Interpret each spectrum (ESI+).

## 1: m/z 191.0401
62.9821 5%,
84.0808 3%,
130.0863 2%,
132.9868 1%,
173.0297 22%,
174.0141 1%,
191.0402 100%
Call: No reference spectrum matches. No confident formula. Precursor loses H2O to 173.0297. Retention time: 0.3 min.

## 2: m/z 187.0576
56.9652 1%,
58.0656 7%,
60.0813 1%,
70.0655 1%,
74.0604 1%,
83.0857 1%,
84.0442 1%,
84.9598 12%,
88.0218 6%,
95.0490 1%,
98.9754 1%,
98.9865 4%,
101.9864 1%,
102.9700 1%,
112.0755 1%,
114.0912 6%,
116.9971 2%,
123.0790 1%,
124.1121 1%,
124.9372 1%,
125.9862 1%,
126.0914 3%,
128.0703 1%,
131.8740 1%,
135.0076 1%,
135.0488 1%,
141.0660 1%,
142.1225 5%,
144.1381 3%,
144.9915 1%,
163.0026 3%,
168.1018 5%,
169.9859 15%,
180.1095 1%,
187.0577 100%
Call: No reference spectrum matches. No confident formula. Low-mass fragments fit 84.0442 C4H6NO+. Retention time: 0.3 min.

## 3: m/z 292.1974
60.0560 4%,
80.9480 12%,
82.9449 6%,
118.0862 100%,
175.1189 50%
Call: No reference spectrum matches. No confident formula. Retention time: 0.3 min.

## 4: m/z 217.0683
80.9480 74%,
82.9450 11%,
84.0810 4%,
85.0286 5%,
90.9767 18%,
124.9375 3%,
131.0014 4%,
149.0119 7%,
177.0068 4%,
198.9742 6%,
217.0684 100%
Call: Reads as inorganic or metal-containing ion. A better scan would help confirm this. (p = 0.78). Retention time: 0.3 min.

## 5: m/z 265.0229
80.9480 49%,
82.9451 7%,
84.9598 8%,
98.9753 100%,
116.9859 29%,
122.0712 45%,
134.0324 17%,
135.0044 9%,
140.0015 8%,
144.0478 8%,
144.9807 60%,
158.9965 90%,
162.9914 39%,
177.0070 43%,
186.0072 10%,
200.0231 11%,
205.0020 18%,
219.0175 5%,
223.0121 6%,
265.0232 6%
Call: Probably not a sample metabolite as such: calcium adduct ion, CaC7H13O8+. (p = 0.92). Retention time: 0.3 min.

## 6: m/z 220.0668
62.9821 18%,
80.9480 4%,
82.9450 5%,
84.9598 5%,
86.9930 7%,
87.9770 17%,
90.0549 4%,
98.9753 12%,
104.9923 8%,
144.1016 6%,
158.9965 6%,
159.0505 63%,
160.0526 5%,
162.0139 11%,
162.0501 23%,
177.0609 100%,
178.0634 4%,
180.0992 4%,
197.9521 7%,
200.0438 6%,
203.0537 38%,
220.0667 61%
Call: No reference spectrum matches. No confident formula. Precursor loses HNCO to 177.0609. Retention time: 0.3 min.

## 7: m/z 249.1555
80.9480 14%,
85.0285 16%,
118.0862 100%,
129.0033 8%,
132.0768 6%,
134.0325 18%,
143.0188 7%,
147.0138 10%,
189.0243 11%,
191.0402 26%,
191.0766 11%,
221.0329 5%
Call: Tentative composition C9H21N4O4+. This ion alone may not settle the call. (p = 0.71). Retention time: 0.3 min.
Annotated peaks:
  191.0766 C5H11N4O4+ (loss of C4H10)
  132.0768 C4H10N3O2+ (loss of C5H11NO2)
  118.0862 C5H12NO2+ (loss of C4H9N3O2)
  85.0285 C4H5O2+ (loss of C5H16N4O2)

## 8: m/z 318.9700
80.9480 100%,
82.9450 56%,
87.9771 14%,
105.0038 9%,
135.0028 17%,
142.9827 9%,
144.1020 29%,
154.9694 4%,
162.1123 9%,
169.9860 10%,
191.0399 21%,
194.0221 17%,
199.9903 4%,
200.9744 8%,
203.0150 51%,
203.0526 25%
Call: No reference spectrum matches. No confident formula. Retention time: 0.3 min.

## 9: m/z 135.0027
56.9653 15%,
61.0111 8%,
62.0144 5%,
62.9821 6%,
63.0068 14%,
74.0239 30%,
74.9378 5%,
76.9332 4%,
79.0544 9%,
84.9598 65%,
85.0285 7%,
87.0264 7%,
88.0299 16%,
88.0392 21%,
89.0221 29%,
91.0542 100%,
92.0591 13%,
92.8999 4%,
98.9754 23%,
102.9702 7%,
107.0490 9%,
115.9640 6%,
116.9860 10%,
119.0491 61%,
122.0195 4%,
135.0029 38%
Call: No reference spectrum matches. No confident formula. Retention time: 0.3 min.

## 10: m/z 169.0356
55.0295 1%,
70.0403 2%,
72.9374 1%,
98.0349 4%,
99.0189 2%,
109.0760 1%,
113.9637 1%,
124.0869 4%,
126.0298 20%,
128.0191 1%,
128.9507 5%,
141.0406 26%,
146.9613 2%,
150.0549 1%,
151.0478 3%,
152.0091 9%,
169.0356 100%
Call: Likely Uric acid, O=c1[nH]c(=O)c2[nH]c(O)nc2[nH]1 (C5H4N4O3, [M+H]+). (p = 0.86). Retention time: 0.3 min.
Annotated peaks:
  169.0356 C5H5N4O3+ precursor
  141.0406 C4H5N4O2+ (loss of CO)
  126.0298 C4H4N3O2+ (loss of HNCO)
  99.0189 C3H3N2O2+ (loss of C2H2N2O)
  98.0349 C3H4N3O+ (loss of C2HNO2)
  55.0295 C2H3N2+ (loss of C3H2N2O3)
Possible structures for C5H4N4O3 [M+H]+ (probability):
  0.86 Uric acid, O=c1[nH]c(=O)c2[nH]c(O)nc2[nH]1
  0.04 2,4-dihydro-1H-pyrazolo[4,3-d]pyrimidine-3,5,7-trione, O=c1[nH]c(=O)c2[nH][nH]c(=O)c2[nH]1
  0.10 not listed

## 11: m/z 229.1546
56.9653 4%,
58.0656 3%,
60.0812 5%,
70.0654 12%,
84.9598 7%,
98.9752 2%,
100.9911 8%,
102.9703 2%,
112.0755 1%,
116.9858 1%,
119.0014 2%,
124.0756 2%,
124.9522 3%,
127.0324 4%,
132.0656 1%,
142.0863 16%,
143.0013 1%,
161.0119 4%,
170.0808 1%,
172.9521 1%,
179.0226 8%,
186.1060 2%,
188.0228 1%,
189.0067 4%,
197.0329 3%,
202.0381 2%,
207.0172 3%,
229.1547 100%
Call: Tentative composition C11H21N2O3+. Retention time: 0.3 min.

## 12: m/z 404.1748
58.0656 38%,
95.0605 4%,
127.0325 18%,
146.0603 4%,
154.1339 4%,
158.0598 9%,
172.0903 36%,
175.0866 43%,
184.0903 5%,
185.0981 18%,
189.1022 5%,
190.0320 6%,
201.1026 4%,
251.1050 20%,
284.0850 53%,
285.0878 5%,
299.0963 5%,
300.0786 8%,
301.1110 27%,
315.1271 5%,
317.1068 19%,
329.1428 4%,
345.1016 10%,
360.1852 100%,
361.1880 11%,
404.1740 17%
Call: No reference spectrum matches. No confident formula. Precursor loses CO2 to 360.1852, C3H9N to 345.1016. Low-mass fragments fit 58.0656 C3H8N+. Retention time: 0.4 min.

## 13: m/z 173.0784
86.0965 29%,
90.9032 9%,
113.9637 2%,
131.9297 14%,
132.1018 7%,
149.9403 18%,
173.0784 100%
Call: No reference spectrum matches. No confident formula. Retention time: 0.4 min.

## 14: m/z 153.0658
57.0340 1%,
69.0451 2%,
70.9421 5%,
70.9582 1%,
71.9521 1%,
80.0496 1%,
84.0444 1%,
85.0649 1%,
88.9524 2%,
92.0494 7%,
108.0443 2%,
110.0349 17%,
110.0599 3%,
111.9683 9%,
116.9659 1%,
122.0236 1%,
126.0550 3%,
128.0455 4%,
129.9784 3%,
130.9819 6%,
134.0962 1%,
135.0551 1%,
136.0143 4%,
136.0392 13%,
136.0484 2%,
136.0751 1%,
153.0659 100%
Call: Ion C7H9N2O2+, likely [M+H]+ of C7H8N2O2; structure open. Retention time: 0.4 min.

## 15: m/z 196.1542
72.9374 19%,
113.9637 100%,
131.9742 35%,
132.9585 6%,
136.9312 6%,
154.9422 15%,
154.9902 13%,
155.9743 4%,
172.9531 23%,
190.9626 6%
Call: Reads as inorganic or metal-containing ion. (p = 0.80). Retention time: 0.4 min.

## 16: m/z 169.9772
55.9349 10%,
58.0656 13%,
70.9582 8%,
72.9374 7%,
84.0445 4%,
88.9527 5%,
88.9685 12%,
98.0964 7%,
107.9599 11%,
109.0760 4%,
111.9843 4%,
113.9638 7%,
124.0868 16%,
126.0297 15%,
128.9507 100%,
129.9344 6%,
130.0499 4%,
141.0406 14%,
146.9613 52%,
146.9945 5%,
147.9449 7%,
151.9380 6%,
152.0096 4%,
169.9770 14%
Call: Probably not a sample metabolite as such: iron adduct ion, FeC4H6N2O2+. (p = 0.97). Retention time: 0.4 min.

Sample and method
Organism: Mus musculus
Acquired on: Q Exactive
This injection: extract: methanol-water (4:1); method: C18 reverse phase, positive mode, Q Exactive; treatment: control (no sleep deprivation); health: healthy; strain: C57BL/6N; material: serum
Project: ONR Primary - plasma
Accession: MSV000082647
